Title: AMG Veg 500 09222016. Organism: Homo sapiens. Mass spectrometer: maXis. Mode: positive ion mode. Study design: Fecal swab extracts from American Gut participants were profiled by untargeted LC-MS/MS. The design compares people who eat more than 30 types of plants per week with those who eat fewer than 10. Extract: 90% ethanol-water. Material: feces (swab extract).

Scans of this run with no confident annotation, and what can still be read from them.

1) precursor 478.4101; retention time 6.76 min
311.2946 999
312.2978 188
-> The ion is C26H56NO6+. Much of the strong signal is not assigned to this ion.

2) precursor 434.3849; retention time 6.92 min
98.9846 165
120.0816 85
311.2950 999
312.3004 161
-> The ion is C24H52NO5+. Much of the strong signal is not assigned to this ion.

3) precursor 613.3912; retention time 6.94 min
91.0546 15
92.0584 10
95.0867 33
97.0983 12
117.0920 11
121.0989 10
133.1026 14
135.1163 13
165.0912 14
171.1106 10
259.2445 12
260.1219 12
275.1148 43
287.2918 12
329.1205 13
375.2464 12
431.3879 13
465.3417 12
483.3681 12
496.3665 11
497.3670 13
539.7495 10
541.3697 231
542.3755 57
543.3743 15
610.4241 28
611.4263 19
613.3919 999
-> By mass alone: 165.0912 C10H13O2+, 135.1163 C10H15+, 91.0546 C7H7+. No formula scored well. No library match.

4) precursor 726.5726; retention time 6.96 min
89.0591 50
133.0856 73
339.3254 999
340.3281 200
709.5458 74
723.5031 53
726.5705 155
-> Ion C38H80NO11+, likely [M+NH4]+ of C38H76O11; structure open.
Candidates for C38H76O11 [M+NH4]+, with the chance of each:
  CCCCCCCCC=CCCCCCCCCOCCOCCOCCOCCOCCOCCOCCOCCOCCOCCO 0.23
  CCCCCCCCCCCCCCCCCCCC(=O)OCCOCCOCCOCCOCCOCCOCCOCCOCCO (in silico) 0.11
  none of these 0.66
Peak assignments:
  339.3254 C22H43O2+
  709.5458 C38H77O11+ (loss of NH3)

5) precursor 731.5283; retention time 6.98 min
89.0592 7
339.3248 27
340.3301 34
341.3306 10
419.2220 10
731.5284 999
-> Best ion formula, uncertain: C38H76NaO11+. This ion alone may not settle the call.

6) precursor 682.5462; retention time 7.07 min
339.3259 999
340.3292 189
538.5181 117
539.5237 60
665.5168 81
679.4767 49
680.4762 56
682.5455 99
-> Ion C36H76NO10+, likely [M+NH4]+ of C36H72O10; structure open. This ion alone may not settle the call.
Peak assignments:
  339.3259 C22H43O2+
  538.5181 C34H68NO3+
  665.5168 C36H73O10+ (loss of NH3)
  682.5455 precursor

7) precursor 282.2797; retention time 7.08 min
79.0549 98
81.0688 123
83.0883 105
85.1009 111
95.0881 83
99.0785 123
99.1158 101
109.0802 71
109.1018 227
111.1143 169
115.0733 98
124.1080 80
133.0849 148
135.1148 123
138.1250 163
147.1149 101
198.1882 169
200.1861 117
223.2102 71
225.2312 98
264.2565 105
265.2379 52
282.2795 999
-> Best ion formula, uncertain: C18H36NO+.

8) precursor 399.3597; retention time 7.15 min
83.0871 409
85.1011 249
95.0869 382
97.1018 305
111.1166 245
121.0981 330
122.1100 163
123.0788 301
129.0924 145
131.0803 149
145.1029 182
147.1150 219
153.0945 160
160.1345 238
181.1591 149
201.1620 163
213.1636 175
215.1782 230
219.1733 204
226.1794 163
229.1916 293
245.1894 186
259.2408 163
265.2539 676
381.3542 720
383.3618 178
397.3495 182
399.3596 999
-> By mass alone: 111.1166 C8H15+, 97.1018 C7H13+, 85.1011 C6H13+. No formula scored well. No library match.
